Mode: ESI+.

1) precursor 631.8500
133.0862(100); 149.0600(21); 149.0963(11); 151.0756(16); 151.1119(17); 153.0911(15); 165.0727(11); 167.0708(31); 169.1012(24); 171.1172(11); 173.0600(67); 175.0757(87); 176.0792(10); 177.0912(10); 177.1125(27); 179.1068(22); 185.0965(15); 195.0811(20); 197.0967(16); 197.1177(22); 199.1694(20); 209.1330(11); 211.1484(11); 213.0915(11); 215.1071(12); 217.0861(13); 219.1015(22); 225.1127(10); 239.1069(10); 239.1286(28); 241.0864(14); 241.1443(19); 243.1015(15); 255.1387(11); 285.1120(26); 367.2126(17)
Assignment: Fragments with one fitting formula: 171.1172 C13H15+. tR 1077 s.

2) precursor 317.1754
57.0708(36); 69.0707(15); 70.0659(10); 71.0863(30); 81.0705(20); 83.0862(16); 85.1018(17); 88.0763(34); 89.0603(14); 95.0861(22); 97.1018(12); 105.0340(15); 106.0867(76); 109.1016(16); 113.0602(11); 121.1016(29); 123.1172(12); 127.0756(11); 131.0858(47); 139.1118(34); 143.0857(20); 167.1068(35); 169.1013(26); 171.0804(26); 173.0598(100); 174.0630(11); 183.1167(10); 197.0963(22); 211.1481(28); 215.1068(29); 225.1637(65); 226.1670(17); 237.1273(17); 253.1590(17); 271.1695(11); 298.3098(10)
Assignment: Fragments with one fitting formula: 143.0857 C11H11+, 131.0858 C10H11+, 123.1172 C9H15+, 121.1016 C9H13+, 113.0602 C6H9O2+, 109.1016 C8H13+, 106.0867 C4H12NO2+, 97.1018 C7H13+, 95.0861 C7H11+, 89.0603 C4H9O2+, 88.0763 C4H10NO+, 85.1018 C6H13+, 83.0862 C6H11+, 81.0705 C6H9+, 71.0863 C5H11+, 70.0659 C4H8N+, 69.0707 C5H9+. tR 1077 s.

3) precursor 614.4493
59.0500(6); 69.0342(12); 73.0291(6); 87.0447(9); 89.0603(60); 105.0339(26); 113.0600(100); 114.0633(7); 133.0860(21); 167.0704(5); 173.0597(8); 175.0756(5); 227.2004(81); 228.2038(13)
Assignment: Fragments with one fitting formula: 113.0600 C6H9O2+, 89.0603 C4H9O2+, 87.0447 C4H7O2+, 73.0291 C3H5O2+, 69.0342 C4H5O+, 59.0500 C3H7O+. Possible markers: 89.0603 (polyethylene glycol unit). tR 1076 s.

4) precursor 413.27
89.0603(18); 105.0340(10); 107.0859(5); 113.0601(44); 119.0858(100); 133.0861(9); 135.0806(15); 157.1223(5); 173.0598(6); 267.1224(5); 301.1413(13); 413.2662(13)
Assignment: Fragments with one fitting formula: 119.0858 C9H11+, 113.0601 C6H9O2+, 107.0859 C8H11+, 89.0603 C4H9O2+. Possible markers: 89.0603 (polyethylene glycol unit). tR 1082 s.

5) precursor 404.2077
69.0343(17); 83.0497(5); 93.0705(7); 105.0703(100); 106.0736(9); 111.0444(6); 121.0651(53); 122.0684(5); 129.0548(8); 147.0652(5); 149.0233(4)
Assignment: Fragments with one fitting formula: 121.0651 C8H9O+, 111.0444 C6H7O2+, 105.0703 C8H9+, 93.0705 C7H9+, 69.0343 C4H5O+. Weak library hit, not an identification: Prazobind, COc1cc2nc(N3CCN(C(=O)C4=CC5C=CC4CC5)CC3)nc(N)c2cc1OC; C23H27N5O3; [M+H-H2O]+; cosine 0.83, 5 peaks. tR 1079 s.

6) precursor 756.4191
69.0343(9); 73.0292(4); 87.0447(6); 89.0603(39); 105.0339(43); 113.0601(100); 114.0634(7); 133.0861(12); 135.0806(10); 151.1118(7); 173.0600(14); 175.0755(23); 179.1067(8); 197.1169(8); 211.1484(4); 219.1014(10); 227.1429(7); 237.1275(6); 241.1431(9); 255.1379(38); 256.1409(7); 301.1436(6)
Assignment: Fragments with one fitting formula: 113.0601 C6H9O2+, 89.0603 C4H9O2+, 87.0447 C4H7O2+, 69.0343 C4H5O+. Possible markers: 89.0603 (polyethylene glycol unit). tR 1081 s.

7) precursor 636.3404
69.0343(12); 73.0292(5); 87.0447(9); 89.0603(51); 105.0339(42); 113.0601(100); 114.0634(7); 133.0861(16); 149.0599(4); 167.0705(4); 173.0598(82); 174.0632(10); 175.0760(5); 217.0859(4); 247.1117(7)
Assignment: Fragments with one fitting formula: 113.0601 C6H9O2+, 89.0603 C4H9O2+, 87.0447 C4H7O2+, 73.0292 C3H5O2+, 69.0343 C4H5O+. Possible markers: 89.0603 (polyethylene glycol unit). tR 1073 s.

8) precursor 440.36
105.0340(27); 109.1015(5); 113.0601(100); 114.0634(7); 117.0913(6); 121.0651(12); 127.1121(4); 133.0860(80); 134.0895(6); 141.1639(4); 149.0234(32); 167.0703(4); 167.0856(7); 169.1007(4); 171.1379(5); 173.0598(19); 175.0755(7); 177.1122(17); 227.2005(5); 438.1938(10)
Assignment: Fragments with one fitting formula: 121.0651 C8H9O+, 117.0913 C6H13O2+, 113.0601 C6H9O2+. tR 1073 s.

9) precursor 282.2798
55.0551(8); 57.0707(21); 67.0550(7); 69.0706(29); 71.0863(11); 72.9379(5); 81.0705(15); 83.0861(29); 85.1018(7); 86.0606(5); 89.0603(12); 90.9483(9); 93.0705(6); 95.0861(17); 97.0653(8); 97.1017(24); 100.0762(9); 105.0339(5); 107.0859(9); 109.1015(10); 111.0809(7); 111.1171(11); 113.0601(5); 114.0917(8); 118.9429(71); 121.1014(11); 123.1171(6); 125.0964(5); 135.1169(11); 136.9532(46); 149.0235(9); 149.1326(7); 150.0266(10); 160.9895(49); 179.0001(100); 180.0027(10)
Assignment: Fragments with one fitting formula: 125.0964 C8H13O+, 123.1171 C9H15+, 114.0917 C6H12NO+, 111.1171 C8H15+, 111.0809 C7H11O+, 109.1015 C8H13+, 100.0762 C5H10NO+, 97.1017 C7H13+, 97.0653 C6H9O+, 95.0861 C7H11+, 86.0606 C4H8NO+, 85.1018 C6H13+, 83.0861 C6H11+, 81.0705 C6H9+, 71.0863 C5H11+, 69.0706 C5H9+, 67.0550 C5H7+, 57.0707 C4H9+, 55.0551 C4H7+. tR 1072 s.

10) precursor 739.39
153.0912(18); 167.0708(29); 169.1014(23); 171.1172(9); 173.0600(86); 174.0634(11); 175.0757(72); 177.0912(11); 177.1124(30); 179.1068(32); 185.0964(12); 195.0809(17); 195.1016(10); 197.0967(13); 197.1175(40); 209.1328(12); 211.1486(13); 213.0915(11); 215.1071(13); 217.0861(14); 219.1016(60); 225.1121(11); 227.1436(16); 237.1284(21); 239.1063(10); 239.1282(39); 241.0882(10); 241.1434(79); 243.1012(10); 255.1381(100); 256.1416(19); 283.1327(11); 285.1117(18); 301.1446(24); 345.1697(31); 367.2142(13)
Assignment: Fragments with one fitting formula: 171.1172 C13H15+, 169.1014 C13H13+. tR 1079 s.

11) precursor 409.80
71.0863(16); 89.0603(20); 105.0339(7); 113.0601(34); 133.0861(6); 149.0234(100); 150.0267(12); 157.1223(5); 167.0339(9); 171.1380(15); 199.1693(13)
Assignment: Fragments with one fitting formula: 113.0601 C6H9O2+, 89.0603 C4H9O2+, 71.0863 C5H11+. Possible markers: 89.0603 (polyethylene glycol unit). tR 1081 s.

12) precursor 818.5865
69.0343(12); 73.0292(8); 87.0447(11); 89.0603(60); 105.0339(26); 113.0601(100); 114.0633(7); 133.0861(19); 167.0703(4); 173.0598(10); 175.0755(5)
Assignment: Fragments with one fitting formula: 113.0601 C6H9O2+, 89.0603 C4H9O2+, 87.0447 C4H7O2+, 73.0292 C3H5O2+, 69.0343 C4H5O+. Possible markers: 89.0603 (polyethylene glycol unit). tR 1074 s.

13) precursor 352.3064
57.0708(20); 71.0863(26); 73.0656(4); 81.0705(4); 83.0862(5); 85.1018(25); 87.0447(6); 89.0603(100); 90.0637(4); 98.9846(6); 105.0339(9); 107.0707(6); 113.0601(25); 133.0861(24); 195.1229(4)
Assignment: Fragments with one fitting formula: 113.0601 C6H9O2+, 107.0707 C4H11O3+, 89.0603 C4H9O2+, 87.0447 C4H7O2+, 85.1018 C6H13+, 83.0862 C6H11+, 71.0863 C5H11+, 57.0708 C4H9+. Possible markers: 89.0603 (polyethylene glycol unit). tR 1078 s.

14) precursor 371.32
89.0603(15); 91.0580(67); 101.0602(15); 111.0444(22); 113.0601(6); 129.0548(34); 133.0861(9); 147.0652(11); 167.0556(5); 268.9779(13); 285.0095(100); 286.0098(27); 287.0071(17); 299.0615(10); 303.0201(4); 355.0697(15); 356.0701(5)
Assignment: Reads as siloxane background ion. (p = 0.95). tR 1082 s.

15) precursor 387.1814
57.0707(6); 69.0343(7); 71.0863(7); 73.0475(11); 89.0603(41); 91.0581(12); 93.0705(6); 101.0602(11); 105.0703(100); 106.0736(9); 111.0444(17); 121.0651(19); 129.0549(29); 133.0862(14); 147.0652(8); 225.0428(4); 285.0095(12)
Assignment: Fragments with one fitting formula: 129.0549 C6H9O3+, 121.0651 C8H9O+, 111.0444 C6H7O2+, 105.0703 C8H9+, 101.0602 C5H9O2+, 93.0705 C7H9+, 89.0603 C4H9O2+, 71.0863 C5H11+, 69.0343 C4H5O+, 57.0707 C4H9+. Possible markers: 89.0603 (polyethylene glycol unit). tR 1072 s.

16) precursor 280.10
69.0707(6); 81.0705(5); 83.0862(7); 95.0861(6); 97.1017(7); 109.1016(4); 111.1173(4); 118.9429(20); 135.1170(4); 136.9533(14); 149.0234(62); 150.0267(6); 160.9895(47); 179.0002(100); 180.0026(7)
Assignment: Fragments with one fitting formula: 97.1017 C7H13+, 95.0861 C7H11+, 83.0862 C6H11+, 81.0705 C6H9+, 69.0707 C5H9+. tR 1075 s.

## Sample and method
Species: Theonella swinhoei
Mass spectrometer: Q Exactive
Preparation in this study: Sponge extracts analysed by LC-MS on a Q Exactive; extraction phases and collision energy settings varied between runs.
Project: Theonella swinhoei (white chemotype)
